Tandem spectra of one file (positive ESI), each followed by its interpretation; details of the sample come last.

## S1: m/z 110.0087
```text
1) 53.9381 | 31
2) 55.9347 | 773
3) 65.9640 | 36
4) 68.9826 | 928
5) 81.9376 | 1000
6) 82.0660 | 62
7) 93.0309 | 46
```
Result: Likely inorganic or metal-containing ion.

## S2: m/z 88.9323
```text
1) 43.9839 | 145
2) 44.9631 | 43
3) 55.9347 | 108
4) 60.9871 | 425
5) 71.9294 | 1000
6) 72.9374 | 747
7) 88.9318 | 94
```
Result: Likely inorganic or metal-containing ion.

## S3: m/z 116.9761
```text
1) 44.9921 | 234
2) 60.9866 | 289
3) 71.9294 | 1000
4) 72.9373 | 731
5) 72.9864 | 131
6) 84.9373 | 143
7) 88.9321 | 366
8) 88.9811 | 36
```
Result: Likely inorganic or metal-containing ion.

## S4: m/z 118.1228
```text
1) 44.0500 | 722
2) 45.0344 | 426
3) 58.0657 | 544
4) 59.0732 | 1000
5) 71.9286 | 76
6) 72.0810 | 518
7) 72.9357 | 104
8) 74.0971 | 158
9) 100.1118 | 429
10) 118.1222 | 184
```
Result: Likely N,N-Diethylethanolamine, CCN(CC)CCO (C6H15NO, [M+H]+).
Peak formulas, by exact mass: 44.0500 = C2H6N+ (C4H10O lost); 45.0344 = C2H5O+ (C4H11N lost); 58.0657 = C3H8N+ (C3H8O lost); 72.0810 = C4H10N+ (C2H6O lost); 74.0971 = C4H12N+ (C2H4O lost); 100.1118 = C6H14N+ (H2O lost); 118.1222 = C6H16NO+ (precursor)
Possible structures for C6H15NO [M+H]+ (probability): N,N-Diethylethanolamine, CCN(CC)CCO 80%; something else 20%

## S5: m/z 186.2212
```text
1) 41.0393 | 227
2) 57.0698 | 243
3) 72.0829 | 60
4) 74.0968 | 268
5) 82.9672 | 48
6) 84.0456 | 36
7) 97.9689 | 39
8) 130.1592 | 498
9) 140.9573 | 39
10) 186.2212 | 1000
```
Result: Ion formula probably C12H28N+. The call may need more than this one scan.
Peak formulas, by exact mass: 41.0393 = C3H5+; 57.0698 = C4H9+; 74.0968 = C4H12N+; 130.1592 = C8H20N+ (C4H8 lost); 186.2212 = C12H28N+ (precursor)

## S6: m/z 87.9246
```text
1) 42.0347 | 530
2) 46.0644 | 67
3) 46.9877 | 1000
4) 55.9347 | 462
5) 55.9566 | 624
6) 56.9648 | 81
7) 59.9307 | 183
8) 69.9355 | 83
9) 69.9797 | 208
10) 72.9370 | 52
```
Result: Likely inorganic or metal-containing ion.

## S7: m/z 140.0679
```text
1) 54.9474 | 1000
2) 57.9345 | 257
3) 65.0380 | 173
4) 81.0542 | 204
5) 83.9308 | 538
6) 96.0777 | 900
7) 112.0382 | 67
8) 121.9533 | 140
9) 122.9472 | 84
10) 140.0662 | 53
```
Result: Neutral losses: CO2 to 96.0777.

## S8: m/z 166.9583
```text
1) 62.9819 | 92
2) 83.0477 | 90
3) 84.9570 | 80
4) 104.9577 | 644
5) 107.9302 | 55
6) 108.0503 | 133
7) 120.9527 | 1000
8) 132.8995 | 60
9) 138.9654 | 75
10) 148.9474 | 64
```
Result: Likely inorganic or metal-containing ion.

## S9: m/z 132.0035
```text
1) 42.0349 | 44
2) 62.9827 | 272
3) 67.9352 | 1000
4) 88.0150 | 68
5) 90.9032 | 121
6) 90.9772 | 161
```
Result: Likely inorganic or metal-containing ion.

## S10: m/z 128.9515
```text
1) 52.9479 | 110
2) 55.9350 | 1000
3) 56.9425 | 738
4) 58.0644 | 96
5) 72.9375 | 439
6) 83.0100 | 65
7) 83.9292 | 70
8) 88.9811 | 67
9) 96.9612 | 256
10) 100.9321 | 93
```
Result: Likely inorganic or metal-containing ion.

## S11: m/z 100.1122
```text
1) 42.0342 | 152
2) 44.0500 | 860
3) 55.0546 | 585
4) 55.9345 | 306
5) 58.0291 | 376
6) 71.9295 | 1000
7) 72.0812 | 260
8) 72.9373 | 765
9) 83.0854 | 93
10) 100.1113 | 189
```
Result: Likely formula C6H13N ([M+H]+, ion C6H14N+). Much of the strong signal is not assigned to this ion.

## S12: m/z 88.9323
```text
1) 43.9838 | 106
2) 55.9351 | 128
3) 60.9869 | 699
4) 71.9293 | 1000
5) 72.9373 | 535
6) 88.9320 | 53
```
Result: Likely inorganic or metal-containing ion.

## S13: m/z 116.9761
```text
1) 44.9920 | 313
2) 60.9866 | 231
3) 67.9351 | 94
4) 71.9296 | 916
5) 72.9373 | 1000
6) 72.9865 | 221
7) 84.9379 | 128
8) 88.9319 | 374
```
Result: Likely inorganic or metal-containing ion.

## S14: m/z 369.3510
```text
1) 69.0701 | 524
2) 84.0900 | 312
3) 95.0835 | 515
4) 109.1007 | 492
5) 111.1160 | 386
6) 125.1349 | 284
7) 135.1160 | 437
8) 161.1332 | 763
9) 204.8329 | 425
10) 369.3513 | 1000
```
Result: Ion formula C27H45+; adduct and structure open.

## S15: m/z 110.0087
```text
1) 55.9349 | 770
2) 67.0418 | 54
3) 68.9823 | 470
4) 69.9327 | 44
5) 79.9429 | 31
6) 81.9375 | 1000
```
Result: Likely inorganic or metal-containing ion.

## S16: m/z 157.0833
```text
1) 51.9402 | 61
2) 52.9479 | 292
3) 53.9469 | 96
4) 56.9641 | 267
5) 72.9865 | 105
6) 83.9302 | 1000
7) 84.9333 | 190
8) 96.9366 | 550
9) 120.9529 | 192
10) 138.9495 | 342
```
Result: Likely inorganic or metal-containing ion.

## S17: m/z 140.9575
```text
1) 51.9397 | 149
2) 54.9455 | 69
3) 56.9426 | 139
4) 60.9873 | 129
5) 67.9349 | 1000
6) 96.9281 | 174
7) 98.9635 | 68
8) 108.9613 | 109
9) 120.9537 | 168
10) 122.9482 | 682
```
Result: Likely inorganic or metal-containing ion.

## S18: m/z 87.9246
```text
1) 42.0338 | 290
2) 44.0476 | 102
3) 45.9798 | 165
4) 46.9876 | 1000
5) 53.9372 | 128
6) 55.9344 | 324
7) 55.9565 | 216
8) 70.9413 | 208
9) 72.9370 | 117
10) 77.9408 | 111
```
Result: Likely inorganic or metal-containing ion.

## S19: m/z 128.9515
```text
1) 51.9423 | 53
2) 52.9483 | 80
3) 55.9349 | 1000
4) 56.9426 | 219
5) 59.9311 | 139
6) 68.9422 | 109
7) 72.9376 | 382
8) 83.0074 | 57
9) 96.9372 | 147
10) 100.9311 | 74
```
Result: Likely inorganic or metal-containing ion.

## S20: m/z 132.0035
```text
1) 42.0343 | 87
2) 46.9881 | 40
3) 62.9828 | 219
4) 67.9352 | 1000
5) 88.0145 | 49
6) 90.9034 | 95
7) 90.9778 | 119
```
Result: Likely inorganic or metal-containing ion.

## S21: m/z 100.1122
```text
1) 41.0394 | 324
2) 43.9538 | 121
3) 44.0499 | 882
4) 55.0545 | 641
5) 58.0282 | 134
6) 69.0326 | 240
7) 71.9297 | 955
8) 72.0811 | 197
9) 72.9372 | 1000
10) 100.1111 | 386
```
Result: Likely formula C6H13N ([M+H]+, ion C6H14N+).

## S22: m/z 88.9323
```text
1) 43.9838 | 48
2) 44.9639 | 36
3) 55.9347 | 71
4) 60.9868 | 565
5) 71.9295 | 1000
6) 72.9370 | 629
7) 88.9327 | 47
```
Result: Likely inorganic or metal-containing ion.

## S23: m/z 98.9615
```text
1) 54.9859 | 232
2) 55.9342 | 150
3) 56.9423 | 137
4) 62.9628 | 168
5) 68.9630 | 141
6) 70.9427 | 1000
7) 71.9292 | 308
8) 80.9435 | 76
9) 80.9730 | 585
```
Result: Likely inorganic or metal-containing ion.

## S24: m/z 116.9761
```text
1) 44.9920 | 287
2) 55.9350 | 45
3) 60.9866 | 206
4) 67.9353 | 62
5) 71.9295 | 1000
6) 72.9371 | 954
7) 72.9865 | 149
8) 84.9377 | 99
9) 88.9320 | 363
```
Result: Likely inorganic or metal-containing ion.

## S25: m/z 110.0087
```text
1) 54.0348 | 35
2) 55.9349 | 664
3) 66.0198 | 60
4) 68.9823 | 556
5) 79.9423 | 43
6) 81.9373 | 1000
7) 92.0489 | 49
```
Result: Likely inorganic or metal-containing ion.

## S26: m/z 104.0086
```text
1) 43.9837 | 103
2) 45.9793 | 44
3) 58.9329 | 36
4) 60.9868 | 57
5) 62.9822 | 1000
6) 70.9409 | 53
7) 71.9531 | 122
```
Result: Likely inorganic or metal-containing ion.

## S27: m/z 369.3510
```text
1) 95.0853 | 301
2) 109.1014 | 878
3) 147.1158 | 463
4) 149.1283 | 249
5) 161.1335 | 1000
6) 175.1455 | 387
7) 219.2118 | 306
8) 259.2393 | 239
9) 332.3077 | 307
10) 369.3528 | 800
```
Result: Fragments with one fitting formula: 147.1158 C11H15+, 109.1014 C8H13+, 95.0853 C7H11+.

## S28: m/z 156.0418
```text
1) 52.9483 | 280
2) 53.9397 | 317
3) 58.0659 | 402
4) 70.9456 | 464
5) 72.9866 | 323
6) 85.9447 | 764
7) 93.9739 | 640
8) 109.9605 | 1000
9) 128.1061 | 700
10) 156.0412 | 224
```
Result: Neutral losses: H3PO4 to 58.0659. Fragments with one fitting formula: 58.0659 C3H8N+.

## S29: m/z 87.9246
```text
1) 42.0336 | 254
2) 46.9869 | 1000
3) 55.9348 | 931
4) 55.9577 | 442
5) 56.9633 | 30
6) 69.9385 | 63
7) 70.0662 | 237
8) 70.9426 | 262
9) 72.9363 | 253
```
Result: Likely inorganic or metal-containing ion.

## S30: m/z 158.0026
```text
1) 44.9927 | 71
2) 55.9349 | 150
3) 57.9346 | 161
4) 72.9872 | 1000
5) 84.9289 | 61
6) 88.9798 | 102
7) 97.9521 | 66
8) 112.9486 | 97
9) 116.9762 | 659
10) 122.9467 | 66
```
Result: Likely inorganic or metal-containing ion.

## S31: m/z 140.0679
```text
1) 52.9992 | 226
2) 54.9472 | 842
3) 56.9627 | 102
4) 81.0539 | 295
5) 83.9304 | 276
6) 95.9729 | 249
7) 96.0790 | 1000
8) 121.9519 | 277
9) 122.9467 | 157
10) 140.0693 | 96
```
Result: Ion formula probably C5H11NNaO2+. The call may need more than this one scan. Much of the strong signal is not assigned to this ion.

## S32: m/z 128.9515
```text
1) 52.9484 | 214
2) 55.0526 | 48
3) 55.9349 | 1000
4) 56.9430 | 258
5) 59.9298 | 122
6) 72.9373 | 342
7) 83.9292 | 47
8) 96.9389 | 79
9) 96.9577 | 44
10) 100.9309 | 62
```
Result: Likely inorganic or metal-containing ion.

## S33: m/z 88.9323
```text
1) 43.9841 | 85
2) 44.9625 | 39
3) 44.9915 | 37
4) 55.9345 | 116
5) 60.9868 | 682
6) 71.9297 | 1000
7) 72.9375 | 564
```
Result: Likely inorganic or metal-containing ion.

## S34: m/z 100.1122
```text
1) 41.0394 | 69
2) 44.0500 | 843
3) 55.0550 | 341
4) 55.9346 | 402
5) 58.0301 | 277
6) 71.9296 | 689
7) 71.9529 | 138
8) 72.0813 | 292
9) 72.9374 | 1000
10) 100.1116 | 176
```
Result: Likely formula C6H13N ([M+H]+, ion C6H14N+). Much of the strong signal is not assigned to this ion.

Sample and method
Sample origin: Homo sapiens
Mass spectrometer: 6545 Q-TOF LC/MS
Dataset: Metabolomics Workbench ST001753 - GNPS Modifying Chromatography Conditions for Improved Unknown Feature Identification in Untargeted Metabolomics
Tags: GNPS
MassIVE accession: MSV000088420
